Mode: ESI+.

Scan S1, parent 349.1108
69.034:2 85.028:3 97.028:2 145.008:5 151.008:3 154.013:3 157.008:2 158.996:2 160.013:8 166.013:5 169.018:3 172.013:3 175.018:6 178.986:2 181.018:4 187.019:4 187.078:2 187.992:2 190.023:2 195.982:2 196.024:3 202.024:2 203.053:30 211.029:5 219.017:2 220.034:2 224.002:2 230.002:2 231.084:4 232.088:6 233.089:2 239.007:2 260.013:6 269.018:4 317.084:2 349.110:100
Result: Best ion formula, uncertain: C12H22NaO10+. RT 0.3 min.
Chance of each structure for C12H22O10 [M+Na]+: Neohesperidose, CC1OC(OC2C(O)OC(CO)C(O)C2O)C(O)C(O)C1O (0.25) | not listed (0.75)

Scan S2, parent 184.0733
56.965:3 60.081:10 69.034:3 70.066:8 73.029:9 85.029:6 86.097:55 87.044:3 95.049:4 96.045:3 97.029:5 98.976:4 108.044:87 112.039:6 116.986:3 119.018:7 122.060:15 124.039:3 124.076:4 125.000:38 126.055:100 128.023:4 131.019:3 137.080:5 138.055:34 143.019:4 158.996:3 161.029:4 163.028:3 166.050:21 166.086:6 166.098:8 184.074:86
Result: The ion is C5H15NO4P+. Some main peaks are unassigned, so the spectrum may be mixed. RT 0.3 min.

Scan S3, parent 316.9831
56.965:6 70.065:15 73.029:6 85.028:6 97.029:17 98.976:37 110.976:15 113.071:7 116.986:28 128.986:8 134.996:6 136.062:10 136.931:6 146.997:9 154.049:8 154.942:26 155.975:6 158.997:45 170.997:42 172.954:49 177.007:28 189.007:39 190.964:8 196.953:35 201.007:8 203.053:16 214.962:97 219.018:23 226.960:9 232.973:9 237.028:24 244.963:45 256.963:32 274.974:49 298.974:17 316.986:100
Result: Reads as inorganic or metal-containing ion. RT 0.3 min.

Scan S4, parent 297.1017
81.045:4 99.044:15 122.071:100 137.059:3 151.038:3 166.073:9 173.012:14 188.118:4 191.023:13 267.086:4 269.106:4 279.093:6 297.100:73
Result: Tentative formulas, best first: C12H17N4O3S+ 0.88. Top candidate: [M+H]+ of C12H16N4O3S. Under C12H17N4O3S+: fragments: 173.012 C4H5N4O2S+, 122.071 C6H8N3+, 99.044 C5H7O2+. RT 0.4 min.

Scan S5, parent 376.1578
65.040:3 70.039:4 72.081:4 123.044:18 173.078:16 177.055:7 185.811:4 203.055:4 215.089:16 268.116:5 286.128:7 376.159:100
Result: Tentative formulas, best first: C14H27NNaO9+ 0.60. Top candidate: [M+Na]+ of C14H27NO9. Under C14H27NNaO9+: main product ions: 215.089 C8H16NaO5+, 177.055 C10H9O3+, 173.078 C6H14NaO4+, 123.044 C7H7O2+. Precursor loses C8H13NO5 to 173.078. RT 0.5 min.

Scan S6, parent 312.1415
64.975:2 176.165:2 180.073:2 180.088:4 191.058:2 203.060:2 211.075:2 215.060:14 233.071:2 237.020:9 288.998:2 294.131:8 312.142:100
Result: Best ion formula, uncertain: C13H23NNaO6+. Another ion of the same compound would help confirm this. RT 0.6 min.

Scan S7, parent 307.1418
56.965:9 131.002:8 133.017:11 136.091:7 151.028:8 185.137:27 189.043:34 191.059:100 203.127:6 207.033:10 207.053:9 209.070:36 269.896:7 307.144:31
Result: Likely calcium adduct ion: CaC12H27O6+. RT 0.6 min.

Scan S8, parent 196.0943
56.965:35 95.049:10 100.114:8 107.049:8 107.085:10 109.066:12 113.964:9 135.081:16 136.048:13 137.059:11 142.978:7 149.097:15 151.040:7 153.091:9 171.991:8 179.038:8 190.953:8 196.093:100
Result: The ion is C8H15NNaO3+. Another ion of the same compound would help confirm this. RT 1.5 min.

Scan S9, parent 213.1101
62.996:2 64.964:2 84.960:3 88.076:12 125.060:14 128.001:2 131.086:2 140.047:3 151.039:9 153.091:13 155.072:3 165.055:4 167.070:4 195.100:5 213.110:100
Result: Best ion formula, uncertain: C9H18NaO4+. The call may need more than this one scan. RT 1.7 min.

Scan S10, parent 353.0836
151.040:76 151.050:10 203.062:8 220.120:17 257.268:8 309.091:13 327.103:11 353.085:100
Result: Best ion formula, uncertain: C14H18NaO9+. This scan alone may not settle the call. RT 1.9 min.

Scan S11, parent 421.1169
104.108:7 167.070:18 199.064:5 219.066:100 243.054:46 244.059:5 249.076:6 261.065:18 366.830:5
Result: Tentative formulas, best first: C18H21N4O6S+ 0.51. Top candidate: [M+H]+ of C18H20N4O6S. Small ions: 104.108 C5H14NO+. RT 2.1 min.

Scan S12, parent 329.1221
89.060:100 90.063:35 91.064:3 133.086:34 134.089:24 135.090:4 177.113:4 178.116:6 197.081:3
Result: Best ion formula, uncertain: C15H21O8+. Another ion of the same compound would help confirm this. RT 2.2 min.

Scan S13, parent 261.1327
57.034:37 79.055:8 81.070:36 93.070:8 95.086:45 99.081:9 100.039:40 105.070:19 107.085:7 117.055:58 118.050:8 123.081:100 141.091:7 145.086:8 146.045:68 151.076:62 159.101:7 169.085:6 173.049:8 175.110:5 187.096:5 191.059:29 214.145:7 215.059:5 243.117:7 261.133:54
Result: The ion is C12H21O6+. This scan alone may not settle the call. RT 2.3 min.

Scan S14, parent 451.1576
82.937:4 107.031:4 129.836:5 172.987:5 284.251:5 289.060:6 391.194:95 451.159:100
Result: Best ion formula, uncertain: C17H32KO11+. Another ion of the same compound would help confirm this. RT 2.3 min.

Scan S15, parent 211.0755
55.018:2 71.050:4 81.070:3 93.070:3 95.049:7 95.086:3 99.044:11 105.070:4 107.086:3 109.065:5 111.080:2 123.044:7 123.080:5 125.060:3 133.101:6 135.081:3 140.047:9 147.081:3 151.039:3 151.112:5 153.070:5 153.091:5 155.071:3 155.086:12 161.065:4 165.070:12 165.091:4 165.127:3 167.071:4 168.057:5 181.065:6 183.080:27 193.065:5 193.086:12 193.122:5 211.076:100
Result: The ion is C14H11O2+. RT 2.5 min.

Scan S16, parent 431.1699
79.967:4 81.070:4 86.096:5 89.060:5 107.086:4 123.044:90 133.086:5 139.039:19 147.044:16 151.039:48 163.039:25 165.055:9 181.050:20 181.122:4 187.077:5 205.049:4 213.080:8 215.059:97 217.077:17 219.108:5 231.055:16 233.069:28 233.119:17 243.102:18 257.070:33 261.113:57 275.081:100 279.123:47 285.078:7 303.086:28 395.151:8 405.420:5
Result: Ion C23H27O8+, likely [M+H]+ of C23H26O8; structure open. RT 2.7 min.

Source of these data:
Mass spectrometer: Q Exactive
Study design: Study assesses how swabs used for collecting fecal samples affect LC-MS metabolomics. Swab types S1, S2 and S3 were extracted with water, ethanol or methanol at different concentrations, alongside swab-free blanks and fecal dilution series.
Run type: blank
Method: C18 RP-UHPLC Q Exactive positive
Study: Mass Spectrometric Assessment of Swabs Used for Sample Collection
Tags: Swab, metabolomics, GNPS, feces
